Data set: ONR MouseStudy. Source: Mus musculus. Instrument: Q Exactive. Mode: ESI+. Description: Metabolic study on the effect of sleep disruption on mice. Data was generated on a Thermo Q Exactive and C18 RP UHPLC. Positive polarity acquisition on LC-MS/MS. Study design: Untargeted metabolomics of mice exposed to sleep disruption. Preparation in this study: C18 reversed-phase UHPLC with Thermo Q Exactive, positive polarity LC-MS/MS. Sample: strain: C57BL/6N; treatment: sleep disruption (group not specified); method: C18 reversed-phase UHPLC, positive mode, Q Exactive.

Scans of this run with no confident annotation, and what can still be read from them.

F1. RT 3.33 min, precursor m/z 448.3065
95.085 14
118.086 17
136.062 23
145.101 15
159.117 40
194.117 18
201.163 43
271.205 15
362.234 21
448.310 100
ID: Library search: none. No confident formula. Small ions: 159.117 C12H15+, 145.101 C11H13+, 118.086 C5H12NO2+, 95.085 C7H11+.

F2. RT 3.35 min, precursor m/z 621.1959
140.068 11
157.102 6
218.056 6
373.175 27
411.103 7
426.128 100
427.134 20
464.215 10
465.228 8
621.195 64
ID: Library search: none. No confident formula. Small ions: 157.102 C12H13+.

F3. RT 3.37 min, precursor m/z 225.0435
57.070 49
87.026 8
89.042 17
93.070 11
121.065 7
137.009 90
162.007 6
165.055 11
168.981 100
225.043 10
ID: Ion formula probably C8H17OS3+. Estimated probability 0.68.
Annotated peaks: 57.070: C4H9+ loss of C4H8OS3 | 87.026: C4H7S+ loss of C4H10OS2 | 89.042: C4H9S+ loss of C4H8OS2 | 93.070: C7H9+ loss of CH8OS3 | 121.065: C8H9O+ loss of H8S3 | 137.009: C4H9OS2+ loss of C4H8S | 168.981: C4H9OS3+ loss of C4H8 | 225.043: C8H17OS3+ (precursor)
Structure candidates for C8H16OS3 [M+H]+, most likely first: 0.08 CC1(C)CS(=O)CC(C)(C)SS1 (in silico) | 0.05 Foetisulfide A, CCC(C)SSCC=C[S+](C)[O-] | 0.04 CC1(C)CS(=O)C(C)(C)CSS1 (in silico) | 0.03 CC1(C)CSSCC(C)(C)S1=O (in silico) | 0.80 other

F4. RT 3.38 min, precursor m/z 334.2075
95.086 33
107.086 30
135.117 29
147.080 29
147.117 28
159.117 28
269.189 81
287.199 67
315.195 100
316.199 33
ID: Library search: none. No confident formula. Small ions: 147.117 C11H15+, 135.117 C10H15+, 107.086 C8H11+, 95.086 C7H11+.

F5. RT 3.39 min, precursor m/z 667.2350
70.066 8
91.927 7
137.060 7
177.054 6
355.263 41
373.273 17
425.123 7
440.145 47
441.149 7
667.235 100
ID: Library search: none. No confident formula. Small ions: 70.066 C4H8N+. Possible markers: 70.066 (proline immonium).

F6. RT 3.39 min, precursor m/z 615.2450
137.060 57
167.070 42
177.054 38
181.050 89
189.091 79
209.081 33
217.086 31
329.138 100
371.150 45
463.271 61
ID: Ion formula probably C32H39O12+. This scan alone may not settle the call. Estimated probability 0.66.
Annotated peaks: 137.060: C8H9O2+ | 167.070: C9H11O3+ | 177.054: C10H9O3+ | 181.050: C9H9O4+ | 189.091: C12H13O2+ | 209.081: C11H13O4+ | 217.086: C13H13O3+ | 329.138: C19H21O5+ | 371.150: C21H23O6+

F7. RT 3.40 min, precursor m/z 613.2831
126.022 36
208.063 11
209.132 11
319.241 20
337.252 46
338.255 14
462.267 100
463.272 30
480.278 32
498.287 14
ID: [M+NH4]+ of C26H45NO10S2; a weak lead is 3-Sulfocholyltaurine, CC(CCC(=O)NCCS(=O)(=O)O)C1CCC2C3C(O)CC4CC(OS(=O)(=O)O)CCC4(C)C3CC(O)C12C or something close to it. Estimated probability 0.52.
Annotated peaks: 126.022: C2H8NO3S+ | 208.063: C7H14NO4S+ | 462.267: C22H40NO9+ loss of C4H9NOS2
Structure candidates for C26H45NO10S2 [M+NH4]+, most likely first: 0.28 3-Sulfocholyltaurine, CC(CCC(=O)NCCS(=O)(=O)O)C1CCC2C3C(O)CC4CC(OS(=O)(=O)O)CCC4(C)C3CC(O)C12C | 0.14 CC(CCC(=O)NCCS(=O)(=O)O)C1CCC2C3C(OS(=O)(=O)O)CC4CC(O)CCC4(C)C3CC(O)C12C | 0.03 CC(CCC(=O)NCCS(=O)(=O)O)C1CCC2C3C(O)CC4CC(O)CCC4(C)C3CC(OS(=O)(=O)O)C12C (in silico) | 0.55 other

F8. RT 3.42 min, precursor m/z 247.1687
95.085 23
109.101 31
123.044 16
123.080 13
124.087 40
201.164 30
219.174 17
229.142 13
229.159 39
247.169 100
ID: Ion formula C16H23O2+; adduct and structure open. Estimated probability 1.00.
Annotated peaks: 95.085: C7H11+ loss of C9H12O2 | 109.101: C8H13+ loss of C8H10O2 | 123.044: C7H7O2+ loss of C9H16 | 123.080: C8H11O+ loss of C8H12O | 201.164: C15H21+ loss of CH2O2 | 219.174: C15H23O+ loss of CO | 229.159: C16H21O+ loss of H2O | 247.169: C16H23O2+ (precursor)

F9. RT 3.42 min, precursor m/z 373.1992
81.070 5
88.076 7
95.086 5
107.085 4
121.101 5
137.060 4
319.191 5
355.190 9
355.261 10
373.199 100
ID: C20H30NaO5+; most likely C20H30O5 as [M+Na]+. No structure assigned. This scan alone may not settle the call. Estimated probability 0.86.
Annotated peaks: 81.070: C6H9+ | 95.086: C7H11+ | 107.085: C8H11+ | 121.101: C9H13+ | 137.060: C8H9O2+ | 319.191: C19H27O4+ loss of CH3NaO | 355.190: C20H28NaO4+ loss of H2O | 373.199: C20H30NaO5+ (precursor)

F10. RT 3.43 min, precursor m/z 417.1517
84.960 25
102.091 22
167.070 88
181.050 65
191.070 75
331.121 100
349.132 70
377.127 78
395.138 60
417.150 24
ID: Ion formula probably C22H25O8+. This scan alone may not settle the call.

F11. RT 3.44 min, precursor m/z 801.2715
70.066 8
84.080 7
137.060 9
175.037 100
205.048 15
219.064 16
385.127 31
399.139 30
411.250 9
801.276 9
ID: Tentatively COc1cc(C(O)C(CO)Oc2ccc(C(O)C(CO)Oc3c(OC)cc(C4Oc5c(OC)cc(C=CC=O)cc5C4CO)cc3OC)cc2OC)ccc1O (C41H46O15, [M+Na]+). Estimated probability 0.62.
Annotated peaks: 137.060: C8H9O2+ | 175.037: C8H8NaO3+ | 205.048: C9H10NaO4+ | 801.276: C41H46NaO15+ (precursor)
Structure candidates for C41H46O15 [M+Na]+, most likely first: 0.62 COc1cc(C(O)C(CO)Oc2ccc(C(O)C(CO)Oc3c(OC)cc(C4Oc5c(OC)cc(C=CC=O)cc5C4CO)cc3OC)cc2OC)ccc1O | 0.38 other

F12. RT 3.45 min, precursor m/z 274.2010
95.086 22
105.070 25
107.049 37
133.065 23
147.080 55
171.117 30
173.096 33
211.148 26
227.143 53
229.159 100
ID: Ion formula C14H28NO4+; adduct and structure open. This scan alone may not settle the call. Estimated probability 0.90.
Annotated peaks: 95.086: C7H11+ loss of C7H17NO4 | 105.070: C8H9+ loss of C6H19NO4 | 107.049: C7H7O+ loss of C7H21NO3 | 133.065: C9H9O+ loss of C5H19NO3 | 147.080: C10H11O+ loss of C4H17NO3 | 171.117: C13H15+ loss of CH13NO4

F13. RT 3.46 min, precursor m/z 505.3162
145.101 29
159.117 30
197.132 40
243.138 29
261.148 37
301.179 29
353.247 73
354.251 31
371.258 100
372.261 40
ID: C29H45O7+; most likely C29H44O7 as [M+H]+. No structure assigned. This scan alone may not settle the call. Estimated probability 0.86.
Annotated peaks: 145.101: C11H13+ | 159.117: C12H15+ | 197.132: C15H17+ | 243.138: C16H19O2+ | 261.148: C16H21O3+ | 301.179: C19H25O3+ | 353.247: C24H33O2+ loss of C5H12O5 | 371.258: C24H35O3+ loss of C5H10O4

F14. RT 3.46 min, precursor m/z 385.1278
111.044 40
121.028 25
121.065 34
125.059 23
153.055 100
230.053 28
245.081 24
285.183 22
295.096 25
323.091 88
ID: Ion formula probably C21H21O7+. Estimated probability 0.69.
Annotated peaks: 111.044: C6H7O2+ | 121.028: C7H5O2+ | 121.065: C8H9O+ | 125.059: C7H9O2+ | 153.055: C8H9O3+ | 245.081: C14H13O4+ loss of C7H8O3 | 295.096: C18H15O4+ loss of C3H6O3 | 323.091: C19H15O5+ loss of C2H6O2

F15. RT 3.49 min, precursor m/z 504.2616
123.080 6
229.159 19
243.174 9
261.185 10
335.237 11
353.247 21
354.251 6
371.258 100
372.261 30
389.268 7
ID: Ion formula C24H42NO8S+; adduct and structure open.

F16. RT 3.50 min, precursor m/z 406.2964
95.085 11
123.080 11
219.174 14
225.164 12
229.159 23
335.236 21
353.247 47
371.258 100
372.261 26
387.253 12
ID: C24H40NO4+; most likely C24H36O4 as [M+NH4]+. No structure assigned. This scan alone may not settle the call. Estimated probability 0.83.
Annotated peaks: 95.085: C7H11+ | 123.080: C8H11O+ | 219.174: C15H23O+ loss of C9H17NO3 | 229.159: C16H21O+ loss of C8H19NO3 | 335.236: C24H31O+ loss of H9NO3 | 353.247: C24H33O2+ loss of 2 H2O + NH3 | 371.258: C24H35O3+ loss of H2O + NH3
Structure candidates for C24H36O4 [M+NH4]+, most likely first: 0.36 3,12-Diketocholanic acid, CC(CCC(=O)O)C1CCC2C3CCC4CC(=O)CCC4(C)C3CC(=O)C12C | 0.04 3,6-Diketocholanic acid, CC(CCC(=O)O)C1CCC2C3CC(=O)C4CC(=O)CCC4(C)C3CCC12C | 0.60 other

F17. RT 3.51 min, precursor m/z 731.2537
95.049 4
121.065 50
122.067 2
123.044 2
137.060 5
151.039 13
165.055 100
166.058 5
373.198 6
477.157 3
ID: Ion formula probably C36H43O16+. Estimated probability 0.69.
Annotated peaks: 121.065: C8H9O+ | 137.060: C8H9O2+ | 151.039: C8H7O3+ | 165.055: C9H9O3+ | 373.198: C22H29O5+

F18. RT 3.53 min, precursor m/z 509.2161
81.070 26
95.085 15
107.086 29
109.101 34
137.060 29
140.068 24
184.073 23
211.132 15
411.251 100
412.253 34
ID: C24H38NaO8S+; most likely C24H38O8S as [M+Na]+. No structure assigned. This scan alone may not settle the call. Estimated probability 0.91.
Annotated peaks: 81.070: C6H9+ | 95.085: C7H11+ | 107.086: C8H11+ | 109.101: C8H13+ | 137.060: C8H9O2+ | 184.073: C9H12O4+• | 211.132: C12H19O3+ | 411.251: C24H36NaO4+ loss of H2O4S
Structure candidates for C24H38O8S [M+Na]+, most likely first: 0.12 CC(CCC(=O)O)C1CCC2C3C(O)CC4CC(OS(=O)(=O)O)CCC4(C)C3CC(=O)C12C (in silico) | 0.11 CC(CCC(=O)O)C1CCC2C3C(OS(=O)(=O)O)CC4CC(=O)CCC4(C)C3CC(O)C12C | 0.03 CC(CCC(=O)O)C1CCC2C3C(=O)CC4CC(O)CCC4(C)C3CC(OS(=O)(=O)O)C12C (in silico) | 0.74 other

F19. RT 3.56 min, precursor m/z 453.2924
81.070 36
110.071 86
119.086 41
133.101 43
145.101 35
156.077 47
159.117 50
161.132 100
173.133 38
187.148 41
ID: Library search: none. No confident formula. Small ions: 173.133 C13H17+, 161.132 C12H17+, 159.117 C12H15+, 145.101 C11H13+, 133.101 C10H13+, 119.086 C9H11+, 81.070 C6H9+.

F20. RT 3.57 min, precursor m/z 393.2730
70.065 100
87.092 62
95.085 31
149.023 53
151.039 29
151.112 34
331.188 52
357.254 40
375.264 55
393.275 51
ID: Ion formula probably C22H37N2O4+. Estimated probability 0.80.
Annotated peaks: 70.065: C4H8N+ | 87.092: C4H11N2+ | 95.085: C7H11+ | 149.023: C8H5O3+ | 151.039: C8H7O3+ | 151.112: C10H15O+ | 357.254: C22H33N2O2+ loss of 2 H2O | 375.264: C22H35N2O3+ loss of H2O | 393.275: C22H37N2O4+ (precursor)

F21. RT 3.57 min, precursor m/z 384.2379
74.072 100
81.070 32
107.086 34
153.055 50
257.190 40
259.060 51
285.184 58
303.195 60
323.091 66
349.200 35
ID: Likely CC1CCC2(C)C(CC(O)C(O)C23CO3)C1(C)CCC1=CC(O)OC1=O (C20H30O6, [M+NH4]+). Estimated probability 0.82.
Annotated peaks: 81.070: C6H9+ | 107.086: C8H11+ | 153.055: C8H9O3+ | 257.190: C18H25O+ loss of C2H9NO5 | 285.184: C19H25O2+ loss of CH9NO4 | 303.195: C19H27O3+ loss of CH7NO3 | 349.200: C20H29O5+ loss of H2O + NH3
Structure candidates for C20H30O6 [M+NH4]+, most likely first: 0.82 CC1CCC2(C)C(CC(O)C(O)C23CO3)C1(C)CCC1=CC(O)OC1=O | 0.18 other

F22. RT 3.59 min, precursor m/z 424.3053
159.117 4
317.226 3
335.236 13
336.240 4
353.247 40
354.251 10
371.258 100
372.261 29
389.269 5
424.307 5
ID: Likely 3-Dehydrocholic acid, CC(CCC(=O)O)C1CCC2C3C(O)CC4CC(=O)CCC4(C)C3CC(O)C12C or a close isomer (C24H38O5, [M+NH4]+). Estimated probability 0.88.
Annotated peaks: 159.117: C12H15+ | 335.236: C24H31O+ loss of H11NO4 | 353.247: C24H33O2+ loss of H9NO3 | 371.258: C24H35O3+ loss of 2 H2O + NH3 | 389.269: C24H37O4+ loss of H2O + NH3 | 424.307: C24H42NO5+ (precursor)
Structure candidates for C24H38O5 [M+NH4]+, most likely first: 0.39 3-Dehydrocholic acid, CC(CCC(=O)O)C1CCC2C3C(O)CC4CC(=O)CCC4(C)C3CC(O)C12C | 0.61 other

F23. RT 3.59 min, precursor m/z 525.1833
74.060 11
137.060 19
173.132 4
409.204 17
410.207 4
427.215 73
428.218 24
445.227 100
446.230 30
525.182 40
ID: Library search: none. No confident formula. Neutral losses: SO3 to 445.227. Small ions: 74.060 C3H8NO+.

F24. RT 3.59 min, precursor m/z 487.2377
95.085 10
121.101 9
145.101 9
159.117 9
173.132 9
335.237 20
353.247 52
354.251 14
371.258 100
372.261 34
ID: C24H39O8S+; most likely C24H38O8S as [M+H]+. No structure assigned. Much of the strong signal is not assigned to this ion.

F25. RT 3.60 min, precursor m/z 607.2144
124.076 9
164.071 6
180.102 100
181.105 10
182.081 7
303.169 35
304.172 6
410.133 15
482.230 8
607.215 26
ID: Ion formula C31H36NaO11+; adduct and structure open. This scan alone may not settle the call. Much of the strong signal is not assigned to this ion.

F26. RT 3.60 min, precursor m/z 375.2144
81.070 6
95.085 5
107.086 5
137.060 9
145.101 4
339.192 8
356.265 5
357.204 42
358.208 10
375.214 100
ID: Ion formula probably C20H32NaO5+. Estimated probability 0.66.
Annotated peaks: 81.070: C6H9+ | 95.085: C7H11+ | 107.086: C8H11+ | 137.060: C8H9O2+ | 145.101: C11H13+ | 357.204: C20H30NaO4+ loss of H2O | 375.214: C20H32NaO5+ (precursor)
Structure candidates for C20H32O5 [M+Na]+, most likely first: 0.26 15-keto Prostaglandin E1, CCCCCC(=O)C=CC1C(O)CC(=O)C1CCCCCCC(=O)O | 0.03 15-keto-PGF2alpha (LMFA03010026), CCCCCC(=O)C=CC1C(O)CC(O)C1CC=CCCCC(=O)O | 0.71 other

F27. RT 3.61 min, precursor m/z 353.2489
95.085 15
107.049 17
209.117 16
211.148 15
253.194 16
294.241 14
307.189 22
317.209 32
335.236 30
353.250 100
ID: Ion formula probably C24H33O2+. This scan alone may not settle the call. Estimated probability 0.79.
Annotated peaks: 95.085: C7H11+ | 107.049: C7H7O+ | 211.148: C16H19+ loss of C8H14O2 | 253.194: C19H25+ loss of C5H8O2 | 335.236: C24H31O+ loss of H2O | 353.250: C24H33O2+ (precursor)

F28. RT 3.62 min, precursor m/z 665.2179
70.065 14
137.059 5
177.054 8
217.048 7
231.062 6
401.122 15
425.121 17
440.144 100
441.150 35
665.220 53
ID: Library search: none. No confident formula. Small ions: 70.065 C4H8N+.

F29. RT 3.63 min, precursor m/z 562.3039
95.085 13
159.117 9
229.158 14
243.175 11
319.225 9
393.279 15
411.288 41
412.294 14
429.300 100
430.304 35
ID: C27H48NO9S+; most likely C27H44O9S as [M+NH4]+. No structure assigned.

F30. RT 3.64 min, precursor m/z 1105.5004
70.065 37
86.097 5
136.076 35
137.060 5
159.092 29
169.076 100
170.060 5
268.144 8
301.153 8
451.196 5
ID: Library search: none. No confident formula. Small ions: 159.092 C10H11N2+, 86.097 C5H12N+, 70.065 C4H8N+. Possible markers: 159.092 (tryptophan immonium), 70.065 (proline immonium).
